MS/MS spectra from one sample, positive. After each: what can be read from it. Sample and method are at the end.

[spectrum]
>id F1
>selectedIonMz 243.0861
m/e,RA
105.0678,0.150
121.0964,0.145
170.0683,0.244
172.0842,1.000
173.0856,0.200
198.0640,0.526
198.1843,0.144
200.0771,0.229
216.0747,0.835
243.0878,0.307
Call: Best ion formula, uncertain: C12H11N4O2+. A better scan would help confirm this. Much of the strong signal is not assigned to this ion. Observed at 3.3 min.

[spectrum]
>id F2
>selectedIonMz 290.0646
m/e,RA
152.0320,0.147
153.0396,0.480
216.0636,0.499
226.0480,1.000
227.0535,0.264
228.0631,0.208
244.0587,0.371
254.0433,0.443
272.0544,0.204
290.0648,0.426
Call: Tentatively 3-(5-carboxy-2-hydroxyanilino)-4-hydroxybenzoic acid, O=C(O)c1ccc(O)c(Nc2cc(C(=O)O)ccc2O)c1 or a related isomer (C14H11NO6, [M+H]+). Observed at 3.2 min.

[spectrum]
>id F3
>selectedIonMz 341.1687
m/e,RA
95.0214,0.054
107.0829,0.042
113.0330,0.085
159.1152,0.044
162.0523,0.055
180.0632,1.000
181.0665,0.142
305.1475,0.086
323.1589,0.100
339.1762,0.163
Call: Best ion formula, uncertain: C16H25N2O6+. A better scan would help confirm this. Confidence 0.80. Observed at 3.2 min.
Annotated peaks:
- 323.1589 C16H23N2O5+ (loss of H2O)

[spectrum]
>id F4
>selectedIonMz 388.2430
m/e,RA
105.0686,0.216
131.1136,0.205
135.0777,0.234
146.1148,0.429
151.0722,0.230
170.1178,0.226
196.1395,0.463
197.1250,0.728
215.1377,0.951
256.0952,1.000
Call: Best ion formula, uncertain: C18H34N3O6+. Observed at 3.4 min.

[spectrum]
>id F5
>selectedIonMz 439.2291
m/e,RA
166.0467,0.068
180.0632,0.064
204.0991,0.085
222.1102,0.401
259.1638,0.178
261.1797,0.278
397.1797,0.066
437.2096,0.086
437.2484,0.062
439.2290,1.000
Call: Best ion formula, uncertain: C21H36NaO8+. A better scan would help confirm this. Observed at 3.6 min.

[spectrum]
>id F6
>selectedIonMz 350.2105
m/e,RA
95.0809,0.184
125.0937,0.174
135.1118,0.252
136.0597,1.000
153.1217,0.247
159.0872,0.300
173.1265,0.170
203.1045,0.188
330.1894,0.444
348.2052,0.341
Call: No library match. Formula: undetermined. Observed at 3.3 min.

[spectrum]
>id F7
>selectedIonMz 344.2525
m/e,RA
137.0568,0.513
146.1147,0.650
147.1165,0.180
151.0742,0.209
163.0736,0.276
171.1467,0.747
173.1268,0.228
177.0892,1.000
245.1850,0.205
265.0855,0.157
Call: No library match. Formula: undetermined. Observed at 3.4 min.

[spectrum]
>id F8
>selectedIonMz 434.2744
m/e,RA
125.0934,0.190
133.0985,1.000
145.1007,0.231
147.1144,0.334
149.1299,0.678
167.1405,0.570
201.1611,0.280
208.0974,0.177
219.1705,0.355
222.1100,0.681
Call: Ion formula C21H40NO8+; adduct and structure open. Much of the strong signal is not assigned to this ion. Observed at 3.6 min.

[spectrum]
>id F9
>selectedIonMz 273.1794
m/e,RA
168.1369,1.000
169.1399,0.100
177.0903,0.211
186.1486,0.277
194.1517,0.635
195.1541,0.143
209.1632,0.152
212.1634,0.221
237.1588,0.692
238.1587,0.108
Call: Best ion formula, uncertain: C13H25N2O4+. A better scan would help confirm this. Observed at 3.5 min.

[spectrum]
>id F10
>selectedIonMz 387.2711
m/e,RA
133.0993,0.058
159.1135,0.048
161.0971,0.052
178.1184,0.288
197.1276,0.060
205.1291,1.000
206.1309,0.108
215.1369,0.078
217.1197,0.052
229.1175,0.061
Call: Ion formula C20H36N4NaO2+; adduct and structure open. A better scan would help confirm this. Observed at 3.5 min.

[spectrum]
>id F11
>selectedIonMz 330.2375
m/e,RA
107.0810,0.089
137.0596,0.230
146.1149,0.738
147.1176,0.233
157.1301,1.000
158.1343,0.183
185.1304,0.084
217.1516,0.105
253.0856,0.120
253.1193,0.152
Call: Best ion formula, uncertain: C16H32N3O4+. A better scan would help confirm this. Much of the strong signal is not assigned to this ion. Observed at 3.4 min.

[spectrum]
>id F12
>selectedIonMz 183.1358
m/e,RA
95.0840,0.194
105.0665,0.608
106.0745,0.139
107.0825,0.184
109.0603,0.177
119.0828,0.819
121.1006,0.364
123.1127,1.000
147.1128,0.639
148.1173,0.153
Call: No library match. Formula: undetermined. Small ions: 121.1006 C9H13+. Observed at 3.3 min.

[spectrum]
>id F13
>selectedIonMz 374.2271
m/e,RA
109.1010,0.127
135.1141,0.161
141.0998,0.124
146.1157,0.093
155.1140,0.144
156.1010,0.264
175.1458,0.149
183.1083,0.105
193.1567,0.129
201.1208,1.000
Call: Best ion formula, uncertain: C17H32N3O6+. A better scan would help confirm this. Much of the strong signal is not assigned to this ion. Observed at 3.4 min.

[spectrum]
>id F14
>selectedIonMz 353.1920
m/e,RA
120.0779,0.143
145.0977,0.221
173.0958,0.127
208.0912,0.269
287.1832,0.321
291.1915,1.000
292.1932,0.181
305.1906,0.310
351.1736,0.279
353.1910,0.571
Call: Best ion formula, uncertain: C17H30NaO6+. A better scan would help confirm this. Confidence 0.90. Observed at 3.4 min.
Annotated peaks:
- 173.0958 C12H13O+ (loss of C5H17NaO5)
- 287.1832 C13H28NaO5+ (loss of C4H2O)
- 291.1915 C16H28NaO3+ (loss of CH2O3)
- 353.1910 C17H30NaO6+ (precursor)

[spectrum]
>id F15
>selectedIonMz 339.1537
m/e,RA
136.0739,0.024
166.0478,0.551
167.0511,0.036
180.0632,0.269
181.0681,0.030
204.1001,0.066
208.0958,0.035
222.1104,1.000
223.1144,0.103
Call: Likely formula C16H22N2O6 ([M+H]+, ion C16H23N2O6+). Confidence 0.76. Observed at 3.6 min.
Possible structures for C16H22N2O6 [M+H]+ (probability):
- CC(C)CC(Nc1cc(C(=O)O)ccc1O)C(=O)NC(C)C(=O)O (in silico) 15%
- something else 85%

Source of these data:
Sample origin: Atta texana
Mass spectrometer: maXis
Study design: A laboratory Atta texana fungus garden fed maple leaves was deconstructed into maple leaves, four fungus garden layers (A to D, top to bottom) and three trash locations (top, middle, bottom). Extracts were profiled by LC-MS/MS to map how molecules change as plant material passes through the garden.
Sample metadata: setting: fungus garden layer A; method: C18 reversed phase LC, maXis Q-TOF, ESI positive; extract: dichloromethane-methanol (2:1); material: fungus garden
Dataset: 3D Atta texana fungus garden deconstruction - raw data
